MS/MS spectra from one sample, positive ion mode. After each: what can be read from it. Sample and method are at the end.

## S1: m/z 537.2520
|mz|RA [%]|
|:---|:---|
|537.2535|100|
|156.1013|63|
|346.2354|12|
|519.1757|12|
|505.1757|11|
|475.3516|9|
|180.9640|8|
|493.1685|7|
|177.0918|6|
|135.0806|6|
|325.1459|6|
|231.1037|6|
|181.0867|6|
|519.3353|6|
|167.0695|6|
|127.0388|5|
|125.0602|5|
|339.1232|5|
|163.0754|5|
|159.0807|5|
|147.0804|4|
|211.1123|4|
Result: By mass alone: 167.0695 C9H11O3+, 156.1013 C8H14NO2+, 127.0388 C6H7O3+. Formula: undetermined. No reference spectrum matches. RT = 307 s

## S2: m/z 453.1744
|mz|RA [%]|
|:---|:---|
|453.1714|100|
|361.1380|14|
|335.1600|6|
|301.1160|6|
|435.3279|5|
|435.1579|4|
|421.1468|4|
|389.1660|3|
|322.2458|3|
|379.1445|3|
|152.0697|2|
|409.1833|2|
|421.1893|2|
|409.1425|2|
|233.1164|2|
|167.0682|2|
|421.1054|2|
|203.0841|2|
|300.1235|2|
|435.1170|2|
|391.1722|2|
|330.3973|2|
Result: Losses from the precursor: CH4O to 421.1468, CO2 to 409.1833. By mass alone: 152.0697 C8H10NO2+. Formula: undetermined. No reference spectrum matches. RT = 309 s

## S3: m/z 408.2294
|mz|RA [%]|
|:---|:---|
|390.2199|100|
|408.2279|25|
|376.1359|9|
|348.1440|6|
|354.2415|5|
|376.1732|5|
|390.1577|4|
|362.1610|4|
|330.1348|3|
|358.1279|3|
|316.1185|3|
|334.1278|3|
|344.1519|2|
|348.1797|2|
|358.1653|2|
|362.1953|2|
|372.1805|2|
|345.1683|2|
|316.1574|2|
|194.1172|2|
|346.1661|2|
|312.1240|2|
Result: Best ion formula, uncertain: C23H35ClNO3+. A better scan would help confirm this. RT = 312 s

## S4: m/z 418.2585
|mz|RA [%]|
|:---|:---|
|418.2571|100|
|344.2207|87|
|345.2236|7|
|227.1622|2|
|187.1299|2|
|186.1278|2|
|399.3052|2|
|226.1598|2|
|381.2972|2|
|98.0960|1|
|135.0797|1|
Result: Best ion formula, uncertain: C24H36NO5+. RT = 319 s.
Peak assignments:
344.2207: C21H30NO3+ (C3H6O2 lost)
418.2571: C24H36NO5+ precursor

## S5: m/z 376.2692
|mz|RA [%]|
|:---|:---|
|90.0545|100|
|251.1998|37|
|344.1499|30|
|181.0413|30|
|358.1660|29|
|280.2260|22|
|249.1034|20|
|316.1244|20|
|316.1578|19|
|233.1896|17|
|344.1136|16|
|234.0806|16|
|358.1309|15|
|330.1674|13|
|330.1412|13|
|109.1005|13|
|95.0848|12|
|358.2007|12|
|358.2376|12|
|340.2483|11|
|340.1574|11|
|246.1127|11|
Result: Best ion formula, uncertain: C19H38NO6+. This ion alone may not settle the call. RT = 321 s

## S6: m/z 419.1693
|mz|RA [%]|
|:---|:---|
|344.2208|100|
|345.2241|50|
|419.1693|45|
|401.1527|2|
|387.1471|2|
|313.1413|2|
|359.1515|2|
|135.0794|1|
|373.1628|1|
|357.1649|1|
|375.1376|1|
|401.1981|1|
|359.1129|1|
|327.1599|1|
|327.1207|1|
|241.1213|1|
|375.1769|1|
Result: Best ion formula, uncertain: C22H27O8+. A better scan would help confirm this. RT = 334 s

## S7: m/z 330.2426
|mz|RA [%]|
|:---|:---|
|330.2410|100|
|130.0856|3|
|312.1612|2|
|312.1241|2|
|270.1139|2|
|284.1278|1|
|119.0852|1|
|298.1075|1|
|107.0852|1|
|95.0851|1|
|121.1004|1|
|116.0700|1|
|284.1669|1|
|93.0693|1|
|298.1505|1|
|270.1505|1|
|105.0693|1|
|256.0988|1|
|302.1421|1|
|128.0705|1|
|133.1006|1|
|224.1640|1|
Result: Best ion formula, uncertain: C21H32NO2+. RT = 339 s.
Peak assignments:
93.0693: C7H9+
95.0851: C7H11+
105.0693: C8H9+
107.0852: C8H11+
116.0700: C5H10NO2+
119.0852: C9H11+
121.1004: C9H13+
128.0705: C6H10NO2+
130.0856: C6H12NO2+
133.1006: C10H13+ (C11H19NO2 lost)
224.1640: C13H22NO2+ (C8H10 lost)
330.2410: C21H32NO2+ precursor

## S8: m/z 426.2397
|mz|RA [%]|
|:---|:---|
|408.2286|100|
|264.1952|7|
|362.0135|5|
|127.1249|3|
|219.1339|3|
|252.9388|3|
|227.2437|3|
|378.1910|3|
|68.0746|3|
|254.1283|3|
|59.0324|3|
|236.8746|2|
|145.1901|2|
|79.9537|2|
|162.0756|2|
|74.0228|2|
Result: C23H37ClNO4+; most likely C23H36ClNO4 as [M+H]+. No structure assigned. A better scan would help confirm this. RT = 341 s.
Peak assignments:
264.1952: C16H26NO2+ (C7H11ClO2 lost)
408.2286: C23H35ClNO3+ (H2O lost)
Candidates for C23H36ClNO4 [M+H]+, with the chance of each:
CC(=CCC1CCCC2(CCCC2C(C)C=CC(O)C=C(Cl)CCO)N1)C(=O)O (32%)
not listed (68%)

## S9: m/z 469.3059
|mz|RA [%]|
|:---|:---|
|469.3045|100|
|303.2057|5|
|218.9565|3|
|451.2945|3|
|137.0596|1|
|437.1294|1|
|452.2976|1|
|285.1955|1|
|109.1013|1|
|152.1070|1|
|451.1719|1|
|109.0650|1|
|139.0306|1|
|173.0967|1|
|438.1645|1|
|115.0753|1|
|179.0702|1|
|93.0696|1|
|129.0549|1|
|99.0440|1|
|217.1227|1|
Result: C28H41N2O4+; most likely C28H40N2O4 as [M+H]+. No structure assigned. RT = 353 s.
Peak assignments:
93.0696: C7H9+
99.0440: C5H7O2+
109.0650: C7H9O+
109.1013: C8H13+
115.0753: C6H11O2+
129.0549: C6H9O3+
137.0596: C8H9O2+
152.1070: C9H14NO+
179.0702: C10H11O3+
285.1955: C18H25N2O+ (C10H16O3 lost)
303.2057: C18H27N2O2+ (C10H14O2 lost)
451.2945: C28H39N2O3+ (H2O lost)
469.3045: C28H41N2O4+ precursor
Candidates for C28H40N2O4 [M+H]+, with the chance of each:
COc1cc(C2C(=O)N(C3CCCCC3)CC(=O)N2CCC2=CCCCC2)ccc1OC(C)C (35%)
not listed (65%)

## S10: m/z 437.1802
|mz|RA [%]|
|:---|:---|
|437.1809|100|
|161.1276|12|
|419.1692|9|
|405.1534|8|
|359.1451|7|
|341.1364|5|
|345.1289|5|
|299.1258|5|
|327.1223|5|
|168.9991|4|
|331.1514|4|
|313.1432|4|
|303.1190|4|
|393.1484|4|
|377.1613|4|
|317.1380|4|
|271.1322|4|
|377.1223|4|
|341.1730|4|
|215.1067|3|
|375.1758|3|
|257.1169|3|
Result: Best ion formula, uncertain: C22H29O9+. RT = 362 s

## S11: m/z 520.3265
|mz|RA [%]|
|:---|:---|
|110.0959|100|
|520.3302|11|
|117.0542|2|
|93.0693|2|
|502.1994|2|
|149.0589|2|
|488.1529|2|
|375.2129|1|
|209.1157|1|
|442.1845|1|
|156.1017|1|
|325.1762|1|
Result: By mass alone: 110.0959 C7H12N+. Formula candidates: C29H46NO7+ (69% of fragment height). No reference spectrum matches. RT = 367 s

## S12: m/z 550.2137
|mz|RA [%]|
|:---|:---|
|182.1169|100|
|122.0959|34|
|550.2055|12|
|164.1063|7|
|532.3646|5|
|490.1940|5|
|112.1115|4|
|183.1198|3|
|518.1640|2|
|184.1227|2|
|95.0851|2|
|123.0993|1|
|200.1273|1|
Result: By mass alone: 164.1063 C10H14NO+, 122.0959 C8H12N+. Formula: undetermined. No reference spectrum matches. RT = 401 s

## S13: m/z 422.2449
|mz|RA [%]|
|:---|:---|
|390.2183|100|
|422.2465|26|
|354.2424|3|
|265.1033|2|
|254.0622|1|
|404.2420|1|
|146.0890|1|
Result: Losses from the precursor: CH4O to 390.2183. Formula candidates: C23H37NO4P+ (62% of fragment height). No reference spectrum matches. RT = 414 s

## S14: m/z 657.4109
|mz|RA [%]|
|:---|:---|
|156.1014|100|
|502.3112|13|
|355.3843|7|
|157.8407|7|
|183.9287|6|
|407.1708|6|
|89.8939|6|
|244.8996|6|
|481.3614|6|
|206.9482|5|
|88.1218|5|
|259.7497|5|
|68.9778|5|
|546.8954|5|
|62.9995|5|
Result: Best ion formula, uncertain: C37H57N2O8+. This ion alone may not settle the call. RT = 416 s.
Peak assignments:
156.1014: C8H14NO2+
481.3614: C27H49N2O5+ (C10H8O3 lost)

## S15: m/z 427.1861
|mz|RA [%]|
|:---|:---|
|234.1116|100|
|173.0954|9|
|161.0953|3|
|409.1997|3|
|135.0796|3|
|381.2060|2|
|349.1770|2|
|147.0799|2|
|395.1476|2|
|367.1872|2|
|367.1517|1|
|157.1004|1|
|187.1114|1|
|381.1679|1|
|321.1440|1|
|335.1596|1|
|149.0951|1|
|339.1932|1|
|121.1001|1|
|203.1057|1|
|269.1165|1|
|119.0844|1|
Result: Best ion formula, uncertain: C23H27N2O6+. RT = 421 s.
Peak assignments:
173.0954: C12H13O+
234.1116: C13H16NO3+ (C10H11NO3 lost)

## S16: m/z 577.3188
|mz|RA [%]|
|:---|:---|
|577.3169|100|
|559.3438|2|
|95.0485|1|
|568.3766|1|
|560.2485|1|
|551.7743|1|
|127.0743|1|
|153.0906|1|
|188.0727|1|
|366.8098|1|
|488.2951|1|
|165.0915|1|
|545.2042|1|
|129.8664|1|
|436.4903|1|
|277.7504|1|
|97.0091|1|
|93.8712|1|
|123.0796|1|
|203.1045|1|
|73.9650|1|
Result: Composition C26H50NaO12+; not identified further. This ion alone may not settle the call. RT = 428 s

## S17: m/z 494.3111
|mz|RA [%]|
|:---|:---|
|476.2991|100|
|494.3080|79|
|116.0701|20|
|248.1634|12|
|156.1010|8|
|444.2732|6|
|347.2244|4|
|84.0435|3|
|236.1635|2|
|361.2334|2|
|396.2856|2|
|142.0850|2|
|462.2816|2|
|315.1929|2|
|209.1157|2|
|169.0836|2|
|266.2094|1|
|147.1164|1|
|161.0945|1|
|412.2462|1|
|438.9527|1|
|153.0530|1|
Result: C27H44NO7+; most likely C27H43NO7 as [M+H]+. No structure assigned. RT = 469 s.
Peak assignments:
116.0701: C5H10NO2+
156.1010: C8H14NO2+
248.1634: C15H22NO2+
444.2732: C26H38NO5+ (CH6O2 lost)
476.2991: C27H42NO6+ (H2O lost)
494.3080: C27H44NO7+ precursor

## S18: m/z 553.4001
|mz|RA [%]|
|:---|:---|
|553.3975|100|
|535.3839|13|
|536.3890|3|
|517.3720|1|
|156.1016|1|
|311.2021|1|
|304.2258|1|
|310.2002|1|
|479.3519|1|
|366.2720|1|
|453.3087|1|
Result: Best ion formula, uncertain: C34H53N2O4+. RT = 470 s

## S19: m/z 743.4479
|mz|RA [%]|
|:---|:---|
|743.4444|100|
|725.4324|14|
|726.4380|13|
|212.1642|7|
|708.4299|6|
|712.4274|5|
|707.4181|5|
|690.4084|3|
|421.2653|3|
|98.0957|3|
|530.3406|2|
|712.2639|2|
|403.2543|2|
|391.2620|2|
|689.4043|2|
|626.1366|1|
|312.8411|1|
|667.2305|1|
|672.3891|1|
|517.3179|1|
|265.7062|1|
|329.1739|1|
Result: Best ion formula, uncertain: C41H63N2O10+. RT = 479 s.
Peak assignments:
98.0957: C6H12N+
212.1642: C12H22NO2+
329.1739: C20H25O4+
391.2620: C27H35O2+
708.4299: C41H60N2O8+•
712.4274: C40H60N2O9+•
725.4324: C41H61N2O9+ (H2O lost)
743.4444: C41H63N2O10+ precursor

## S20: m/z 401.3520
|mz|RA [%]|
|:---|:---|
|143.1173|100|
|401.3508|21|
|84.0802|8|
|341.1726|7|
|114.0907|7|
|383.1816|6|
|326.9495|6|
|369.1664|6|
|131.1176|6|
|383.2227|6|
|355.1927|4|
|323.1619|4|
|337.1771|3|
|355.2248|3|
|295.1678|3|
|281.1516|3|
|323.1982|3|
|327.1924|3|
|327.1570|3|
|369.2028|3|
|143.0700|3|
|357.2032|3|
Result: By mass alone: 143.1173 C7H15N2O+, 131.1176 C6H15N2O+, 114.0907 C6H12NO+, 84.0802 C5H10N+. Formula candidates: C26H45N2O+ (36% of fragment height). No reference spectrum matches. RT = 483 s

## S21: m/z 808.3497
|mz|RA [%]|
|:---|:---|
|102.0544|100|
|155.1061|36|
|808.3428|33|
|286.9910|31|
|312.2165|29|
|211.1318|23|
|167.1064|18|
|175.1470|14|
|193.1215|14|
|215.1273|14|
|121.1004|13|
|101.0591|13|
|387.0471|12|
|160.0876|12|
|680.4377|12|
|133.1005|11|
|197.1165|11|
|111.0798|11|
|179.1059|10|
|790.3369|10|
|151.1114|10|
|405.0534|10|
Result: Losses from the precursor: H2O to 790.3369. By mass alone: 155.1061 C9H15O2+, 151.1114 C10H15O+, 133.1005 C10H13+, 121.1004 C9H13+, 111.0798 C7H11O+, 102.0544 C4H8NO2+, 101.0591 C5H9O2+. Formula: undetermined. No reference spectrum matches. RT = 487 s

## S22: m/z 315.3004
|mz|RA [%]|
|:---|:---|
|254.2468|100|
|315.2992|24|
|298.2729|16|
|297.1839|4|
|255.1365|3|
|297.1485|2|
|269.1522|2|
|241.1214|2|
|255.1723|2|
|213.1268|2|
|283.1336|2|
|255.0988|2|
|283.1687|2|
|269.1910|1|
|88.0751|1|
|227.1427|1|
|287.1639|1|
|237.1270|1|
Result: Best ion formula, uncertain: C18H39N2O2+. This ion alone may not settle the call. RT = 488 s.
Peak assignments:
254.2468: C16H32NO+ (C2H7NO lost)
298.2729: C18H36NO2+ (NH3 lost)
315.2992: C18H39N2O2+ precursor

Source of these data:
Source given for the study: environmental samples
Acquired on: LTQ Orbitrap Elite
Material: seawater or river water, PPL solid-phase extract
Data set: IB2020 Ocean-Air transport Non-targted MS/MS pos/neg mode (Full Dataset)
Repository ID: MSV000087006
